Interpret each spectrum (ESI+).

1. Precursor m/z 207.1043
{"ions": [[87.0441, 100, "C4H7O2+"], [105.0546, 7, "C4H9O3+"], [111.0441, 9, "C6H7O2+ loss of C3H12OS"], [111.0802, 2], [127.0758, 4, "C7H11O2+ loss of C2H8OS"], [139.0752, 4], [145.0850, 3], [149.0630, 39, "C6H13O2S+ loss of C3H6O"], [184.0071, 3], [207.1042, 84, "precursor"]]}
Best ion formula, uncertain: C9H19O3S+. Estimated probability 0.65. Retention time: 65 s.

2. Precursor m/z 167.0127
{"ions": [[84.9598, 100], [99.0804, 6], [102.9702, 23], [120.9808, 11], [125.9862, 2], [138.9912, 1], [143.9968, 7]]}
Reads as inorganic or metal-containing ion. Estimated probability 0.80. Retention time: 66 s.

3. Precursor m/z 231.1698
{"ions": [[79.0543, 3], [96.0808, 6, "C6H10N+"], [100.0756, 79, "C5H10NO+"], [101.0596, 24, "C5H9O2+"], [109.0648, 2], [114.0913, 19, "C6H12NO+"], [118.0862, 28, "C5H12NO2+"], [213.1597, 18, "C11H21N2O2+ loss of H2O"], [214.1437, 100, "C11H20NO3+ loss of NH3"], [231.1706, 95, "precursor"]]}
[M+H]+ of C11H22N2O3; a weak lead is 5-(6-aminohexanoylamino)pentanoic acid, NCCCCCC(=O)NCCCCC(=O)O or something close to it. Estimated probability 0.51. Retention time: 68 s.
Structure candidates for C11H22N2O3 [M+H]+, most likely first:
  5-(6-aminohexanoylamino)pentanoic acid, NCCCCCC(=O)NCCCCC(=O)O, p=0.38
  something else, p=0.62

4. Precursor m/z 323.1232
{"ions": [[234.1123, 4, "C13H16NO3+ loss of C2H3NO3"], [261.1254, 5], [277.1183, 9, "C14H17N2O4+ loss of CH2O2"], [279.1351, 4, "C14H19N2O4+ loss of CO2"], [287.1016, 6, "C15H15N2O4+ loss of 2 H2O"], [305.0778, 4], [305.1134, 20, "C15H17N2O5+ loss of H2O"], [305.1491, 6], [306.1048, 3], [323.1244, 100, "precursor"]]}
Ion C15H19N2O6+, likely [M+H]+ of C15H18N2O6; structure open. Estimated probability 0.70. Retention time: 68 s.

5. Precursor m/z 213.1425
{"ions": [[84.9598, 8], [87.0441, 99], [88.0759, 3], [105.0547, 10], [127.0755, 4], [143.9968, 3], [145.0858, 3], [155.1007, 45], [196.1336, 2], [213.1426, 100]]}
No formula scored well. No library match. Retention time: 70 s.

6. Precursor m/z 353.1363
{"ions": [[218.0816, 5, "C12H12NO3+"], [263.1018, 6, "C13H15N2O4+ loss of C3H6O3"], [289.1172, 8, "C15H17N2O4+ loss of CH2O2 + H2O"], [307.0913, 9, "C14H15N2O6+ loss of C2H6O"], [307.1289, 12, "C15H19N2O5+ loss of CH2O2"], [317.1111, 8], [335.0867, 18], [335.1243, 37, "C16H19N2O6+ loss of H2O"], [336.1150, 10], [353.1357, 100, "precursor"]]}
Best ion formula, uncertain: C16H21N2O7+. Estimated probability 0.84. Retention time: 70 s.

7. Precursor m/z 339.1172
{"ions": [[275.1018, 10, "C14H15N2O4+ loss of CH2O2 + H2O"], [277.1191, 11, "C14H17N2O4+ loss of CH2O3"], [293.1131, 19, "C14H17N2O5+ loss of CH2O2"], [294.0961, 7, "C14H16NO6+ loss of CH3NO"], [303.0956, 13], [321.0712, 8], [321.1080, 46, "C15H17N2O6+ loss of H2O"], [321.1449, 11], [322.0950, 12], [339.1190, 100, "precursor"]]}
Ion C15H19N2O7+, likely [M+H]+ of C15H18N2O7; structure open. Estimated probability 0.75. Retention time: 70 s.

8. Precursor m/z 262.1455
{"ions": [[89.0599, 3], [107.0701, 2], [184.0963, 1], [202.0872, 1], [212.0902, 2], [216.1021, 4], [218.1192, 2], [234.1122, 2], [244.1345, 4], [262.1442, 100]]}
Losses from the precursor: H2O to 244.1345. By mass alone: 107.0701 C4H11O3+, 89.0599 C4H9O2+. No formula scored well. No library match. Retention time: 71 s.

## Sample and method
Source given for the study: environmental samples
Acquired on: Q Exactive
Method: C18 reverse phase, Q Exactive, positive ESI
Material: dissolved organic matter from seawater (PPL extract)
Extract: solid phase extraction (PPL), methanol
Project: Lab ETNP 2017 and 2018
